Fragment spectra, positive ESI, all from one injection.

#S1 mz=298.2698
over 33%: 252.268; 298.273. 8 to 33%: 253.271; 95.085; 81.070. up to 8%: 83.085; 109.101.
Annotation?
Low-mass fragments fit 95.085 C7H11+, 83.085 C6H11+, 81.070 C6H9+. No confident formula. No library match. Observed at 11.0 min.

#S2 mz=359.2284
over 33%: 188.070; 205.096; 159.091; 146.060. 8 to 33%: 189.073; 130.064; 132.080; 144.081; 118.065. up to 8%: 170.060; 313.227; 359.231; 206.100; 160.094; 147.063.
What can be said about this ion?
[M+H]+ of C21H30N2O3; a weak lead is C10:0 N-Acyl Tryptophan, CCCCCCCCCC(=O)NC(Cc1c[nH]c2ccccc12)C(=O)O or something close to it. Observed at 11.1 min.

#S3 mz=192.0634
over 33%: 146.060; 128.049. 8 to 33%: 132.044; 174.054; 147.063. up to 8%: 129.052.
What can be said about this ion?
Likely (2-oxo-2,3-dihydro-1H-indol-3-yl)acetic acid, O=C(O)CC1C(O)=Nc2ccccc21 (C10H9NO3, [M+H]+). Class: Indoles and derivatives. Observed at 3.4 min.
Structure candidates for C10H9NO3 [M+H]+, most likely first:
(2-oxo-2,3-dihydro-1H-indol-3-yl)acetic acid, O=C(O)CC1C(O)=Nc2ccccc21 (88%)
not listed (12%)

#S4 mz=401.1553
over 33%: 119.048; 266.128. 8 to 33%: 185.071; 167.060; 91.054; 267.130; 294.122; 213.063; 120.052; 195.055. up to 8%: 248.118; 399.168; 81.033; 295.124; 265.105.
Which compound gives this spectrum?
Ranked ion formulas (unconfirmed): C17H25N2O9+ 0.16. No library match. Observed at 8.2 min.

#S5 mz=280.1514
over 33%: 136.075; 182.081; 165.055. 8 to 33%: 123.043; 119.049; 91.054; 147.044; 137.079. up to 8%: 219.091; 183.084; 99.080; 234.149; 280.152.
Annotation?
Ion formula probably C15H22NO4+. Observed at 6.1 min.

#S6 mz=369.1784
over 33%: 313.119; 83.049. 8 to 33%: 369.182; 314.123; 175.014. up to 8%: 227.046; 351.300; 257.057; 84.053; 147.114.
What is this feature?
Ion formula probably C21H25N2O4+. Observed at 11.1 min.

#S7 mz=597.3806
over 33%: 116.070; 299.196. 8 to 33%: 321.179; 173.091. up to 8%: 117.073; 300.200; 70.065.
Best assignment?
Ion formula probably C29H51N6O7+. The selected precursor is its M+2 isotope peak. Observed at 7.1 min.

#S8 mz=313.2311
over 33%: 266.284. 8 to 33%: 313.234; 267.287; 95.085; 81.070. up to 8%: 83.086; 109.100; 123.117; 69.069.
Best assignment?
Low-mass fragments fit 83.086 C6H11+, 81.070 C6H9+. No confident formula. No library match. Observed at 11.7 min.

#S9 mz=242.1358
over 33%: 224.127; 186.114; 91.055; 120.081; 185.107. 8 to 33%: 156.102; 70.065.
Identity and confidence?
Low-mass fragments fit 70.065 C4H8N+. Commonly read as 70.065 (proline immonium), though other structures fit. No confident formula. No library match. Observed at 6.1 min.

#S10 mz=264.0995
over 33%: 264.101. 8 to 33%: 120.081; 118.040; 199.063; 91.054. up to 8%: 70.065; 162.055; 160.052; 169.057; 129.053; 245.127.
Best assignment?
Ion formula probably C17H14NO2+. A better scan would help confirm this. Observed at 4.3 min.

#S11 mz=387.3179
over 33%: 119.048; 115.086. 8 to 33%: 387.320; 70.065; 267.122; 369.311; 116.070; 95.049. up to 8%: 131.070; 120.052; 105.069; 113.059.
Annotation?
Ion formula probably C21H43N2O4+. Observed at 10.2 min.

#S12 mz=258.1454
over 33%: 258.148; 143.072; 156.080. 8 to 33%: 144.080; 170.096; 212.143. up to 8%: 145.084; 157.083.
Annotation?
Ranked ion formulas (unconfirmed): C11H20N3O4+ 0.20. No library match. Observed at 10.7 min.

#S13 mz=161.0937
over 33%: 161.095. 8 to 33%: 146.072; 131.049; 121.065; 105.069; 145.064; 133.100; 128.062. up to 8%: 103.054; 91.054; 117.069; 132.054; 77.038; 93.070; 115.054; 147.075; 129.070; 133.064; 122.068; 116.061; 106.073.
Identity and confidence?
Low-mass fragments fit 115.054 C9H7+, 93.070 C7H9+, 91.054 C7H7+. Commonly read as 91.054 (benzyl or tropylium), though other structures fit. No confident formula. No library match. Observed at 12.0 min.

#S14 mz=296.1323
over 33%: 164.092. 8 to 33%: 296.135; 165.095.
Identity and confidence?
[M+H]+ of C12H17N5O4; a weak lead is n6-ethyladenosine, CCNc1ncnc2c1ncn2C1OC(CO)C(O)C1O or something close to it. Observed at 1.1 min.
Structure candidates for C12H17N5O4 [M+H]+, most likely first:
N6,N6-Dimethyladenosine, CN(C)c1ncnc2c1ncn2C1OC(CO)C(O)C1O (30%)
n6-ethyladenosine, CCNc1ncnc2c1ncn2C1OC(CO)C(O)C1O (3%)
not listed (67%)

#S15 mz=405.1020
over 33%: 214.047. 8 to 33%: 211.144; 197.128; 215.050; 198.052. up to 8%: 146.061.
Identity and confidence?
Ranked ion formulas (unconfirmed): C15H22N2O9P+ 0.14. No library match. Observed at 3.5 min.

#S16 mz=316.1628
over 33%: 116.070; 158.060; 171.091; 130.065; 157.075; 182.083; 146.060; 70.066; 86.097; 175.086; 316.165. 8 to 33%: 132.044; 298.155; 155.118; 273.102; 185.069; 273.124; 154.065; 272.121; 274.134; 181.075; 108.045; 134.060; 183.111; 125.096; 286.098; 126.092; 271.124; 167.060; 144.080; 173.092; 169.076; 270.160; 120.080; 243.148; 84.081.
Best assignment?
Main product ions: 171.091 C11H11N2+, 158.060 C10H8NO+, 116.070 C5H10NO2+. Ion formula probably C17H22N3O3+. Observed at 5.6 min.
Structure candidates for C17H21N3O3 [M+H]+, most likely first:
CC(C)CC1NC(=O)C2CC3(O)c4ccccc4NC3N2C1=O (21%)
not listed (79%)

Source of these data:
Sample origin: Burkholderia
Mass spectrometer: impact
Preparation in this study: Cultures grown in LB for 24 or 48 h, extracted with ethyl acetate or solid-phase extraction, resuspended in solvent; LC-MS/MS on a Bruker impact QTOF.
Extract: ethyl acetate
Medium: LB
Time: 48 h
Title: Burkholderia trimethoprim LB
